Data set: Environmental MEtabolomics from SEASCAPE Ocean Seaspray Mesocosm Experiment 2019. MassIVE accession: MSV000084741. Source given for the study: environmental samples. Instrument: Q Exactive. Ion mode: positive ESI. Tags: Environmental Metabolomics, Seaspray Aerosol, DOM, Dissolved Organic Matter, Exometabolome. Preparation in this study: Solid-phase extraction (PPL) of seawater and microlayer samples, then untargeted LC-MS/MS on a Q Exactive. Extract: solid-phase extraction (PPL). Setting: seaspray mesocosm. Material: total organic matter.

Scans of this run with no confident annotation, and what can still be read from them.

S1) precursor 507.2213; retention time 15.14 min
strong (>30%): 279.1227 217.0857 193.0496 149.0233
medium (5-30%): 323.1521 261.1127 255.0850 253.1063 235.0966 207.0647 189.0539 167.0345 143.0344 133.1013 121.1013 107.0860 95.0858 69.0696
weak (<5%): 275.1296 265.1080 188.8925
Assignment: Ion formula probably C26H35O10+. Estimated probability 0.75.
Peaks: 69.0696 C5H9+; 95.0858 C7H11+; 107.0860 C8H11+; 121.1013 C9H13+; 133.1013 C10H13+; 143.0344 C6H7O4+; 149.0233 C8H5O3+; 167.0345 C8H7O4+; 189.0539 C11H9O3+; 193.0496 C10H9O4+; 207.0647 C11H11O4+; 217.0857 C13H13O3+; 235.0966 C13H15O4+; 253.1063 C13H17O5+; 261.1127 C15H17O4+; 279.1227 C15H19O5+

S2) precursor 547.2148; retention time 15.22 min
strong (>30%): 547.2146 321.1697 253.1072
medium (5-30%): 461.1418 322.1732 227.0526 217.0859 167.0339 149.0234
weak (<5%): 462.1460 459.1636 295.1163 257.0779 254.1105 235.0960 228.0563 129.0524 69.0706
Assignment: Ion C26H36NaO11+, likely [M+Na]+ of C26H36O11; structure open. Estimated probability 0.82.
Peaks: 69.0706 C5H9+; 129.0524 C4H10NaO3+; 149.0234 C8H5O3+; 167.0339 C8H7O4+; 217.0859 C13H13O3+; 227.0526 C8H12NaO6+; 235.0960 C13H15O4+; 253.1072 C13H17O5+; 257.0779 C13H14NaO4+; 321.1697 C18H25O5+; 461.1418 C21H26NaO10+; 547.2146 C26H36NaO11+ precursor

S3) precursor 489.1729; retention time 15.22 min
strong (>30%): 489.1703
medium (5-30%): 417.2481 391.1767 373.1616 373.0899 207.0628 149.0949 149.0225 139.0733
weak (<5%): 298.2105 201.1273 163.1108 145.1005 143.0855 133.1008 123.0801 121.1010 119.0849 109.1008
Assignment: Ion C23H30NaO10+, likely [M+Na]+ of C23H30O10; structure open. Estimated probability 0.88.
Peaks: 109.1008 C8H13+; 119.0849 C9H11+; 121.1010 C9H13+; 123.0801 C8H11O+; 133.1008 C10H13+; 139.0733 C6H12NaO2+; 143.0855 C11H11+; 145.1005 C11H13+; 149.0225 C8H5O3+; 163.1108 C11H15O+; 201.1273 C14H17O+; 207.0628 C9H12NaO4+; 373.0899 C17H18NaO8+; 373.1616 C19H26NaO6+; 489.1703 C23H30NaO10+ precursor

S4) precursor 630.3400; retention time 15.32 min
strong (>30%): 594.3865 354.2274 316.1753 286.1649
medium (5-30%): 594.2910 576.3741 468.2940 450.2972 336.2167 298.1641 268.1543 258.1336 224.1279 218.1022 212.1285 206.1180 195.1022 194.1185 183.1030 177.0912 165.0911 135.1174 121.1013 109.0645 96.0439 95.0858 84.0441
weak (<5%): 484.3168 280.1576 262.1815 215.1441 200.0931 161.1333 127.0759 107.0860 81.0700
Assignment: Formula candidates: C31H53NO10P+ 0.23. Fragments with one fitting formula: 165.0911 C10H13O2+, 121.1013 C9H13+, 109.0645 C7H9O+, 96.0439 C5H6NO+, 95.0858 C7H11+, 84.0441 C4H6NO+.

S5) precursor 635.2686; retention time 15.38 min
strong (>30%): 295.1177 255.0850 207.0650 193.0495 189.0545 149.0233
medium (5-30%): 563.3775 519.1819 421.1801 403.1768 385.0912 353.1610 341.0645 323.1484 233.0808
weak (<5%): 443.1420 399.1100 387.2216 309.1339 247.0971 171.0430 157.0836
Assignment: Ion C32H43O13+, likely [M+H]+ of C32H42O13; structure open. Another ion of the same compound would help confirm this. Estimated probability 0.85.
Peaks: 149.0233 C8H5O3+; 171.0430 C11H7O2+; 189.0545 C11H9O3+; 193.0495 C10H9O4+; 207.0650 C11H11O4+; 233.0808 C13H13O4+; 247.0971 C14H15O4+; 295.1177 C15H19O6+; 309.1339 C16H21O6+; 323.1484 C17H23O6+; 341.0645 C18H13O7+; 385.0912 C20H17O8+

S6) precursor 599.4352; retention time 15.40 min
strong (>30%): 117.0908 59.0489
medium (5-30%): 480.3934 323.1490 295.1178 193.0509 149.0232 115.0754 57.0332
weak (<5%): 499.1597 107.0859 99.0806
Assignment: [M+H]+ of C30H62O11; best candidate, uncertain: PPG (10), CC(O)COC(C)COC(C)COC(C)COC(C)COC(C)COC(C)COC(C)COC(C)COC(C)CO. Class: Organooxygen compounds. Estimated probability 0.70.
Chance of each structure for C30H62O11 [M+H]+: 70% PPG (10), CC(O)COC(C)COC(C)COC(C)COC(C)COC(C)COC(C)COC(C)COC(C)COC(C)CO; 5% CC(O)COC(C)COC(C)COC(C)COC(C)COCC(C)OCC(C)OCC(C)OCC(C)OCC(C)O; 25% other
Peaks: 57.0332 C3H5O+; 59.0489 C3H7O+; 99.0806 C6H11O+; 107.0859 C8H11+; 115.0754 C6H11O2+; 117.0908 C6H13O2+; 149.0232 C8H5O3+

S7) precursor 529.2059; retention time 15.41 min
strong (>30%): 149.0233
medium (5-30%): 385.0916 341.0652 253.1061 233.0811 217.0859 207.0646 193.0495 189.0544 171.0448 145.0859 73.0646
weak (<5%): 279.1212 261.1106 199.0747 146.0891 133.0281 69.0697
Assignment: Ion formula probably C28H33O10+. Estimated probability 0.75.
Peaks: 73.0646 C4H9O+; 133.0281 C8H5O2+; 145.0859 C7H13O3+; 149.0233 C8H5O3+; 171.0448 C11H7O2+; 189.0544 C11H9O3+; 193.0495 C10H9O4+; 199.0747 C13H11O2+; 207.0646 C11H11O4+; 217.0859 C13H13O3+; 233.0811 C13H13O4+; 253.1061 C13H17O5+; 341.0652 C18H13O7+; 385.0916 C20H17O8+

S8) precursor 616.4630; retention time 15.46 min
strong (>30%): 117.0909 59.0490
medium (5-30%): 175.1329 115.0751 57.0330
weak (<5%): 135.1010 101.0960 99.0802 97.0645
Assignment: [M+NH4]+ of C30H62O11, probably PPG (10), CC(O)COC(C)COC(C)COC(C)COC(C)COC(C)COC(C)COC(C)COC(C)COC(C)CO. Estimated probability 0.80.
Chance of each structure for C30H62O11 [M+NH4]+: 80% PPG (10), CC(O)COC(C)COC(C)COC(C)COC(C)COC(C)COC(C)COC(C)COC(C)COC(C)CO; 6% CC(O)COC(C)COC(C)COC(C)COC(C)COCC(C)OCC(C)OCC(C)OCC(C)OCC(C)O; 14% other
Peaks: 57.0330 C3H5O+; 59.0490 C3H7O+; 97.0645 C6H9O+; 99.0802 C6H11O+; 115.0751 C6H11O2+; 117.0909 C6H13O2+; 175.1329 C9H19O3+

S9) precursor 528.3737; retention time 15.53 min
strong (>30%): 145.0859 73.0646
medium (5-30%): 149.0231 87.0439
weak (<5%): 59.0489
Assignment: Ion C25H54NO10+, likely [M+NH4]+ of C25H50O10; structure open. Estimated probability 0.84.
Peaks: 59.0489 C3H7O+; 73.0646 C4H9O+; 87.0439 C4H7O2+; 145.0859 C7H13O3+; 149.0231 C8H5O3+

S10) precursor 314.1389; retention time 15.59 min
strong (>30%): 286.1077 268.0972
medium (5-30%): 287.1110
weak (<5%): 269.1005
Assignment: [M+H]+ of C18H19NO4, probably Coumarin 314, CCOC(=O)c1cc2cc3c4c(c2oc1=O)CCCN4CCC3. Estimated probability 0.86.
Chance of each structure for C18H19NO4 [M+H]+: 86% Coumarin 314, CCOC(=O)c1cc2cc3c4c(c2oc1=O)CCCN4CCC3; 14% other
Peaks: 268.0972 C16H14NO3+; 286.1077 C16H16NO4+

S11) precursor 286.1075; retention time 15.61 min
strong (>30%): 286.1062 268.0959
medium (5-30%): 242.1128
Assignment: [M+H]+ of C16H15NO4; best candidate, uncertain: Coumarin 343, O=C(O)c1cc2cc3c4c(c2oc1=O)CCCN4CCC3. Estimated probability 0.56.
Chance of each structure for C16H15NO4 [M+H]+: 56% Coumarin 343, O=C(O)c1cc2cc3c4c(c2oc1=O)CCCN4CCC3; 44% other
Peaks: 268.0959 C16H14NO3+; 286.1062 C16H16NO4+ precursor

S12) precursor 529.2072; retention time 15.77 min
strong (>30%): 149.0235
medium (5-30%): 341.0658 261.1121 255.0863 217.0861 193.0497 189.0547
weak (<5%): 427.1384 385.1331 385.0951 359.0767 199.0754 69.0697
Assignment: Ion formula probably C28H33O10+. Estimated probability 0.75.
Peaks: 69.0697 C5H9+; 149.0235 C8H5O3+; 189.0547 C11H9O3+; 193.0497 C10H9O4+; 217.0861 C13H13O3+; 255.0863 C12H15O6+; 261.1121 C15H17O4+; 341.0658 C18H13O7+

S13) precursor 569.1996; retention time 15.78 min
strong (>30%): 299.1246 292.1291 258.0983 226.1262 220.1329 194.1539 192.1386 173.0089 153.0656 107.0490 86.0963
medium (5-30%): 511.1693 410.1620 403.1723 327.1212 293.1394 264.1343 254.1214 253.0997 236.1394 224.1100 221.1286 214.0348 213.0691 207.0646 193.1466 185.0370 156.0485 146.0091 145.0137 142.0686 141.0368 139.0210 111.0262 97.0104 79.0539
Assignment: Formula candidates: C27H33N6O4S2+ 0.09. Fragments with one fitting formula: 153.0656 C7H9N2O2+, 107.0490 C7H7O+, 86.0963 C5H12N+, 79.0539 C6H7+.

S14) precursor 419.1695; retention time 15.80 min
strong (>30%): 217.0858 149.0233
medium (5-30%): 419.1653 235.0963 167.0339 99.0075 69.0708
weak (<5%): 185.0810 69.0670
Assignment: Ion formula probably C22H27O8+. Estimated probability 0.66.
Peaks: 69.0708 C5H9+; 99.0075 C4H3O3+; 149.0233 C8H5O3+; 167.0339 C8H7O4+; 217.0858 C13H13O3+; 235.0963 C13H15O4+; 419.1653 C22H27O8+ precursor

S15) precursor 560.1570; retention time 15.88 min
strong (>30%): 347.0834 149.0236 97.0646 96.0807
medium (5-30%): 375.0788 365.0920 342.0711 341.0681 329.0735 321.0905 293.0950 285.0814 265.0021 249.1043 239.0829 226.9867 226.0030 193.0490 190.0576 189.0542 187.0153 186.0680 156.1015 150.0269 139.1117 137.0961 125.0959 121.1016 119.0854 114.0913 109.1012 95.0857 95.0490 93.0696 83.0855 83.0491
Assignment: Fragments with one fitting formula: 156.1015 C8H14NO2+, 139.1117 C9H15O+, 137.0961 C9H13O+, 125.0959 C8H13O+, 121.1016 C9H13+, 119.0854 C9H11+, 114.0913 C6H12NO+, 109.1012 C8H13+, 97.0646 C6H9O+, 96.0807 C6H10N+, 95.0857 C7H11+, 95.0490 C6H7O+, 93.0696 C7H9+, 83.0855 C6H11+, 83.0491 C5H7O+.
